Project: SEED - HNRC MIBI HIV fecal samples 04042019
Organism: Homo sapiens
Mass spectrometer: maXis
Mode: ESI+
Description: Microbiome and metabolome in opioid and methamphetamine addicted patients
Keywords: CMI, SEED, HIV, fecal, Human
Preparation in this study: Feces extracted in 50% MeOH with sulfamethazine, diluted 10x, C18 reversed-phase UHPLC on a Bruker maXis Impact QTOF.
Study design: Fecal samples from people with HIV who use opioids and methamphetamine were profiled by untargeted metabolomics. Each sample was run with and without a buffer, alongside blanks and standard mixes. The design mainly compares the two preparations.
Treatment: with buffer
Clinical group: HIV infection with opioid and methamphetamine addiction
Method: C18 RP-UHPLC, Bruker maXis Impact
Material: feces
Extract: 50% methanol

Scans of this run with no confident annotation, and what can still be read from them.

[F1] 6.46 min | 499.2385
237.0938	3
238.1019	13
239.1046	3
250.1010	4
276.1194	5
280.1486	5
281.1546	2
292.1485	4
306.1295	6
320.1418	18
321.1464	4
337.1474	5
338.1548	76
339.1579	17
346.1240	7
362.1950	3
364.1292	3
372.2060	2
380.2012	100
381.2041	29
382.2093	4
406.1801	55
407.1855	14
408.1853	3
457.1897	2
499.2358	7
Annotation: Likely CC(C)c1c(C(=O)Nc2ccccc2)c(-c2ccccc2)c(-c2ccc(F)cc2)n1CCCCC(=O)O (C31H31FN2O3, [M+H]+). Likely class: Pyrroles.
Structure candidates for C31H31FN2O3 [M+H]+, most likely first: 0.74 CC(C)c1c(C(=O)Nc2ccccc2)c(-c2ccccc2)c(-c2ccc(F)cc2)n1CCCCC(=O)O | 0.26 other
Fragment ions: 238.1019: C16H13FN+ | 250.1010: C17H13FN+ | 280.1486: C19H19FN+ | 292.1485: C20H19FN+ | 320.1418: C24H18N+ | 338.1548: C21H21FNO2+ | 346.1240: C22H17FNO2+ | 499.2358: C31H32FN2O3+ precursor

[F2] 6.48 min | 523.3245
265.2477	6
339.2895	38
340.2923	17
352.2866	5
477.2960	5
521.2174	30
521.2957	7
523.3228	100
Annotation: Ion formula C27H48NaO8+; adduct and structure open. Another ion of the same compound would help confirm this.

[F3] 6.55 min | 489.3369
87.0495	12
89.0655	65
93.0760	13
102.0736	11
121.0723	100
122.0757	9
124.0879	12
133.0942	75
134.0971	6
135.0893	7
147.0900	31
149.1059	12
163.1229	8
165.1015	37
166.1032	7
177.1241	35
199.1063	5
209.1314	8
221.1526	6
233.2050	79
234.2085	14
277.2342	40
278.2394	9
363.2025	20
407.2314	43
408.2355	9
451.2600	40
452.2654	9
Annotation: Small ions: 165.1015 C9H13N2O+, 163.1229 C10H15N2+.

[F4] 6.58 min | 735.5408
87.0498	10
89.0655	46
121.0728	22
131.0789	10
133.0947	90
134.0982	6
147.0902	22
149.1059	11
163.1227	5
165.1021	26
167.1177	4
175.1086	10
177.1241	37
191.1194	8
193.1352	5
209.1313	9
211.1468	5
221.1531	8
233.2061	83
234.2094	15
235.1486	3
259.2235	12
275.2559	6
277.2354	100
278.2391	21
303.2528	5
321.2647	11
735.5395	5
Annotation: Small ions: 165.1021 C9H13N2O+, 163.1227 C10H15N2+.

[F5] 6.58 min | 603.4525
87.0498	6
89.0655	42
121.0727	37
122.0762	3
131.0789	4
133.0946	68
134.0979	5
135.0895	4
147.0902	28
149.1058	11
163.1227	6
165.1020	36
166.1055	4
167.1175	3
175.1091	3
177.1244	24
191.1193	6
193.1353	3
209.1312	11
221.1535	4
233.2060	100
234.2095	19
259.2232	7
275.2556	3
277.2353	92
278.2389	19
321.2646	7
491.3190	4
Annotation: Small ions: 165.1020 C9H13N2O+, 163.1227 C10H15N2+.

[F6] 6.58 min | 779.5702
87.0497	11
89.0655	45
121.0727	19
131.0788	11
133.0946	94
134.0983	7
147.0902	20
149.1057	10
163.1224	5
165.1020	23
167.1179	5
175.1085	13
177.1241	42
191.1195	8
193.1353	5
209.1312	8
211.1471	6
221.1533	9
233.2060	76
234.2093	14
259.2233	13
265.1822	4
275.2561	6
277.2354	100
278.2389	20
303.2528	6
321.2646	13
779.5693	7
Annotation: Small ions: 165.1020 C9H13N2O+, 163.1224 C10H15N2+.

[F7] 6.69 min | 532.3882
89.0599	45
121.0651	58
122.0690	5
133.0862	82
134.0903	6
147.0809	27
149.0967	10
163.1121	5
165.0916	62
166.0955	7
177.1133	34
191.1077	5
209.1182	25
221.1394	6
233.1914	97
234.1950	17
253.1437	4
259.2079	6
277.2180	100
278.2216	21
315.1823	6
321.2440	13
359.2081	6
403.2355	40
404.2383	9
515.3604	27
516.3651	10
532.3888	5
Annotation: Neutral losses: NH3 to 515.3604. Small ions: 133.0862 C6H13O3+, 121.0651 C8H9O+, 89.0599 C4H9O2+. Commonly read as 133.0862 (polyethylene glycol unit), 89.0599 (polyethylene glycol unit), though other structures fit.

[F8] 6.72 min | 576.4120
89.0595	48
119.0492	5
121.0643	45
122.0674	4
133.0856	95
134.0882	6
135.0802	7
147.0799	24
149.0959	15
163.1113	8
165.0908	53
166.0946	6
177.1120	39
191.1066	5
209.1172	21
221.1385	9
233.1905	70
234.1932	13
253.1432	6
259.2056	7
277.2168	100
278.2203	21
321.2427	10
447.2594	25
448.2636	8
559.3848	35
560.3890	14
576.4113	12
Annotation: Ion formula C30H58NO9+; adduct and structure open. Likely class: Benzene and substituted derivatives.
Fragment ions: 89.0595: C4H9O2+ | 119.0492: C8H7O+ | 121.0643: C8H9O+ | 133.0856: C6H13O3+ | 135.0802: C9H11O+ | 147.0799: C10H11O+ | 149.0959: C10H13O+ | 163.1113: C11H15O+ | 165.0908: C10H13O2+ | 177.1120: C8H17O4+ | 191.1066: C12H15O2+ | 209.1172: C12H17O3+ | 221.1385: C10H21O5+ | 253.1432: C14H21O4+ | 259.2056: C18H27O+ | 447.2594: C22H39O9+ | 576.4113: C30H58NO9+ precursor

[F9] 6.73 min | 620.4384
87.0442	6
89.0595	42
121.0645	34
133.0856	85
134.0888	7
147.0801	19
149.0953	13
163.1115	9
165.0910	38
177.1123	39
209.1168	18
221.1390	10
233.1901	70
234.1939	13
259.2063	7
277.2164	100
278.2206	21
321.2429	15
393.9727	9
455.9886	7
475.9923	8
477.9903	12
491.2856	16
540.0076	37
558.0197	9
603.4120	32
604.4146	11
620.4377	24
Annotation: Tentatively Igepal CA, CC(C)(C)CC(C)(C)c1ccc(OCCOCCOCCOCCOCCOCCOCCOCCOCCO)cc1 (C32H58O10, [M+NH4]+). Likely class: Benzene and substituted derivatives.
Structure candidates for C32H58O10 [M+NH4]+, most likely first: 0.56 Igepal CA, CC(C)(C)CC(C)(C)c1ccc(OCCOCCOCCOCCOCCOCCOCCOCCOCCO)cc1 | 0.13 CCCCCCCCc1ccc(OCCOCCOCCOCCOCCOCCOCCOCCOCCO)cc1 | 0.31 other
Fragment ions: 87.0442: C4H7O2+ | 89.0595: C4H9O2+ | 121.0645: C8H9O+ | 133.0856: C6H13O3+ | 147.0801: C10H11O+ | 149.0953: C10H13O+ | 163.1115: C11H15O+ | 165.0910: C10H13O2+ | 177.1123: C8H17O4+ | 209.1168: C12H17O3+ | 233.1901: C16H25O+ | 277.2164: C18H29O2+ | 321.2429: C23H31N+• | 491.2856: C24H43O10+ | 620.4377: C32H62NO10+ precursor

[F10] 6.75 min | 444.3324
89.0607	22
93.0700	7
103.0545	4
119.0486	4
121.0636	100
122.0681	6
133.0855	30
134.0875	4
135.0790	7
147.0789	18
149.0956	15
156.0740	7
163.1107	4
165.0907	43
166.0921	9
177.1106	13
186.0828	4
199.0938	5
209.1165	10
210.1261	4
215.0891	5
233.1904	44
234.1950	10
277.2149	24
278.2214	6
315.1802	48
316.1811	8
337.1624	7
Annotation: Likely CC(C)(C)CC(C)(C)c1ccc(OCCOCCOCCOCCOCCO)cc1 (C24H42O6, [M+NH4]+). Likely class: Benzene and substituted derivatives. This scan alone may not settle the call.
Structure candidates for C24H42O6 [M+NH4]+, most likely first: 0.72 CC(C)(C)CC(C)(C)c1ccc(OCCOCCOCCOCCOCCO)cc1 | 0.28 other
Fragment ions: 93.0700: C7H9+ | 119.0486: C8H7O+ | 121.0636: C8H9O+ | 149.0956: C10H13O+ | 163.1107: C11H15O+ | 165.0907: C10H13O2+ | 209.1165: C12H17O3+ | 315.1802: C16H27O6+ (piece *c1ccc(OCCOCCOCCOCCOCCO)cc1)

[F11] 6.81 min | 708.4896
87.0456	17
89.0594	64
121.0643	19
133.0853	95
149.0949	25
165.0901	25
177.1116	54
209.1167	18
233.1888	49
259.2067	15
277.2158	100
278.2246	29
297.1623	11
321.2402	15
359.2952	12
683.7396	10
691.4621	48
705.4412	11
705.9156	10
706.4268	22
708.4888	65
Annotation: Tentatively Octoxynol-11, CC(C)(C)CC(C)(C)c1ccc(OCCOCCOCCOCCOCCOCCOCCOCCOCCOCCOCCO)cc1 (C36H66O12, [M+NH4]+).
Structure candidates for C36H66O12 [M+NH4]+, most likely first: 0.54 Octoxynol-11, CC(C)(C)CC(C)(C)c1ccc(OCCOCCOCCOCCOCCOCCOCCOCCOCCOCCOCCO)cc1 | 0.08 CCCCCCCCc1ccc(OCCOCCOCCOCCOCCOCCOCCOCCOCCOCCOCCO)cc1 | 0.38 other
Fragment ions: 89.0594: C4H9O2+ | 121.0643: C8H9O+ | 133.0853: C6H13O3+ | 149.0949: C10H13O+ | 165.0901: C10H13O2+ | 177.1116: C8H17O4+ | 209.1167: C12H17O3+ | 233.1888: C16H25O+ | 277.2158: C18H29O2+ | 297.1623: C23H21+ | 321.2402: C20H33O3+ | 691.4621: C36H67O12+ | 708.4888: C36H70NO12+ precursor

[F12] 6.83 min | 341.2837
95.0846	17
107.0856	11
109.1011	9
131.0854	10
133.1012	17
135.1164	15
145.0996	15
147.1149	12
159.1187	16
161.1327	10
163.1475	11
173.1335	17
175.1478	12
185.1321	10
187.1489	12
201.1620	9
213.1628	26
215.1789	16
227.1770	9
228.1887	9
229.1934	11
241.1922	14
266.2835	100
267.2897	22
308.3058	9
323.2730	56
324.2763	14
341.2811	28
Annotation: Ion formula C24H37O+; adduct and structure open. This scan alone may not settle the call.

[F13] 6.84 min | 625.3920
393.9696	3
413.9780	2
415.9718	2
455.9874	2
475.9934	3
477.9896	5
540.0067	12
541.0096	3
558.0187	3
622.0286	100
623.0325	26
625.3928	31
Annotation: Ion formula C32H58NaO10+; adduct and structure open. Another ion of the same compound would help confirm this. Some main peaks are unassigned, so the spectrum may be mixed.

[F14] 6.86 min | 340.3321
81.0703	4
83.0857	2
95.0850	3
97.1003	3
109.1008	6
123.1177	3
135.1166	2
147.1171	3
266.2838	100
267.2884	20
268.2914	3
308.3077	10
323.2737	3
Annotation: Small ions: 109.1008 C8H13+. Formula candidates: C20H42N3O+ (score 0.39, explains 50%).

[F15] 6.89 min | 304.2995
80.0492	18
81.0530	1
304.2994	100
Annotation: Cetylpyridinium, CCCCCCCCCCCCCCCC[n+]1ccccc1 or a close isomer (C21H38N, [M]+). Likely class: Pyridines and derivatives.
Structure candidates for C21H38N [M]+, most likely first: 0.91 Cetylpyridinium, CCCCCCCCCCCCCCCC[n+]1ccccc1 | 0.09 other
Fragment ions: 80.0492: C5H6N+ | 304.2994: C21H38N+ precursor

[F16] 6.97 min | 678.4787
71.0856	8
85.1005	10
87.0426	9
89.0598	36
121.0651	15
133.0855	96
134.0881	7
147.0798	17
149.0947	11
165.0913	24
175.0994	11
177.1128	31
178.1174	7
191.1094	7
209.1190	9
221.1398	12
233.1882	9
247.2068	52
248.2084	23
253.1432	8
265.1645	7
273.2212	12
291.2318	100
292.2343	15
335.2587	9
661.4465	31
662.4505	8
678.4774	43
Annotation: [M+NH4]+ of C35H64O11; a weak lead is CCCCCCCCCc1ccc(OCCOCCOCCOCCOCCOCCOCCOCCOCCOCCO)cc1 or something close to it.
Structure candidates for C35H64O11 [M+NH4]+, most likely first: 0.27 CCCCCCCCCc1ccc(OCCOCCOCCOCCOCCOCCOCCOCCOCCOCCO)cc1 | 0.16 CCCCCCC(C)(C)c1ccc(OCCOCCOCCOCCOCCOCCOCCOCCOCCOCCO)cc1 | 0.04 CC(C)CC(C)CC(C)c1ccc(OCCOCCOCCOCCOCCOCCOCCOCCOCCOCCO)cc1 | 0.53 other
Fragment ions: 71.0856: C5H11+ | 85.1005: C6H13+ | 89.0598: C4H9O2+ | 121.0651: C8H9O+ | 133.0855: C6H13O3+ | 147.0798: C10H11O+ | 149.0947: C10H13O+ | 165.0913: C10H13O2+ | 175.0994: C11H13NO+• | 221.1398: C13H19NO2+• | 253.1432: C14H21O4+ | 265.1645: C12H25O6+ | 273.2212: C19H29O+ | 291.2318: C19H31O2+ | 678.4774: C35H68NO11+ precursor

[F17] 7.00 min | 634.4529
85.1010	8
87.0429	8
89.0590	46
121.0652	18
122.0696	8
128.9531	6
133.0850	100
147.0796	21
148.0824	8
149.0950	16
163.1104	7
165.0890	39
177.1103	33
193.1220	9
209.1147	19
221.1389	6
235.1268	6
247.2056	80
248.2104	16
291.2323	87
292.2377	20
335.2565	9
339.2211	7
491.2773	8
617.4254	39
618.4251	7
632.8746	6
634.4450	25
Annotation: Tentatively Nonoxynol-9, CCCCCCCCCc1ccc(OCCOCCOCCOCCOCCOCCOCCOCCOCCO)cc1 (C33H60O10, [M+NH4]+). Likely class: Phenol ethers.
Structure candidates for C33H60O10 [M+NH4]+, most likely first: 0.53 Nonoxynol-9, CCCCCCCCCc1ccc(OCCOCCOCCOCCOCCOCCOCCOCCOCCO)cc1 | 0.07 CCC(C)CCC(CC)c1ccc(OCCOCCOCCOCCOCCOCCOCCOCCOCCO)cc1 | 0.06 CCC(C)CC(C)(CC)c1ccc(OCCOCCOCCOCCOCCOCCOCCOCCOCCO)cc1 | 0.05 CCCCCCC(C)(C)c1ccc(OCCOCCOCCOCCOCCOCCOCCOCCOCCO)cc1 | 0.29 other
Fragment ions: 85.1010: C6H13+ | 87.0429: C4H7O2+ | 89.0590: C4H9O2+ | 121.0652: C8H9O+ | 133.0850: C6H13O3+ | 147.0796: C10H11O+ | 149.0950: C10H13O+ | 163.1104: C11H15O+ | 193.1220: C12H17O2+ | 247.2056: C17H27O+ | 335.2565: C21H35O3+ | 617.4254: C33H61O10+ | 634.4450: C33H64NO10+ precursor

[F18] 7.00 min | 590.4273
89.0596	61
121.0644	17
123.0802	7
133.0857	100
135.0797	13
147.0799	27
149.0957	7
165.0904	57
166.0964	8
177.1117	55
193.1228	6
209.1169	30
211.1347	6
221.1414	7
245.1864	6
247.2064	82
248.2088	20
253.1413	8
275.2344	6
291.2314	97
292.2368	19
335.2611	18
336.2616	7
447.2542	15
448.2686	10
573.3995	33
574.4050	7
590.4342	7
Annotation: [M+NH4]+ of C31H56O9; a weak lead is CCCCCCCCCc1ccc(OCCOCCOCCOCCOCCOCCOCCOCCO)cc1 or something close to it. Likely class: Benzene and substituted derivatives.
Structure candidates for C31H56O9 [M+NH4]+, most likely first: 0.19 CCCCCCC(C)(C)c1ccc(OCCOCCOCCOCCOCCOCCOCCOCCO)cc1 | 0.19 CCCCCCCCCc1ccc(OCCOCCOCCOCCOCCOCCOCCOCCO)cc1 | 0.62 other
Fragment ions: 121.0644: C8H9O+ | 123.0802: C8H11O+ | 135.0797: C9H11O+ | 147.0799: C10H11O+ | 149.0957: C10H13O+ | 165.0904: C10H13O2+ | 209.1169: C12H17O3+ | 291.2314: C19H31O2+ | 573.3995: C31H57O9+

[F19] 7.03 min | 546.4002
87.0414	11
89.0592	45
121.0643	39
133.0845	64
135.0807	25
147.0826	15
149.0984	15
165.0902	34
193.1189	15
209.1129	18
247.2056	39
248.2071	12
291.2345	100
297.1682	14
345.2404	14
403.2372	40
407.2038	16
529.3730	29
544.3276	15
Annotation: Ion formula C29H56NO8+; adduct and structure open. This scan alone may not settle the call.
